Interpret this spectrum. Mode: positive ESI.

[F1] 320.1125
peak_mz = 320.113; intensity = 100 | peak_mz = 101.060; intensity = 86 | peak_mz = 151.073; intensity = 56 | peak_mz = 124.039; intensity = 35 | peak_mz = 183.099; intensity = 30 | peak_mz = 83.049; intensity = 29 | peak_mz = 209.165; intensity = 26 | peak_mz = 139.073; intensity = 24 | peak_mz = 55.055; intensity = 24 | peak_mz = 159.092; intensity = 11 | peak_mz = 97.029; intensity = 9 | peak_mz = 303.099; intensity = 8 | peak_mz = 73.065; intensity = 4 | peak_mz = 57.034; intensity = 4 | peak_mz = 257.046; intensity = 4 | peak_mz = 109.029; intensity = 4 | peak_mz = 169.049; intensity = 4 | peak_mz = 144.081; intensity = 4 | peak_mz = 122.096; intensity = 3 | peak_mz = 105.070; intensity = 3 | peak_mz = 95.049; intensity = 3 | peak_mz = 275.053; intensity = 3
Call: Composition C16H18NO6+; not identified further. This scan alone may not settle the call. RT 44 s.
Peak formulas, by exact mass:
320.113 = precursor
169.049 = C8H9O4+
144.081 = C10H10N+
124.039 = C6H6NO2+
109.029 = C6H5O2+
101.060 = C5H9O2+
97.029 = C5H5O2+
83.049 = C5H7O+
73.065 = C4H9O+
57.034 = C3H5O+
55.055 = C4H7+

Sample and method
Mass spectrometer: Q Exactive
Study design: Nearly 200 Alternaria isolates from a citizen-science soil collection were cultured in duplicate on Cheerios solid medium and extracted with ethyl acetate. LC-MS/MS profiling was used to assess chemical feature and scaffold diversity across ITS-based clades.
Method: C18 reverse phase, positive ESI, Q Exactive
Run type: pooled QC
Title: Chemical and Genetic Fungal Diversity
Tags: LCMS, ALTERNARIA
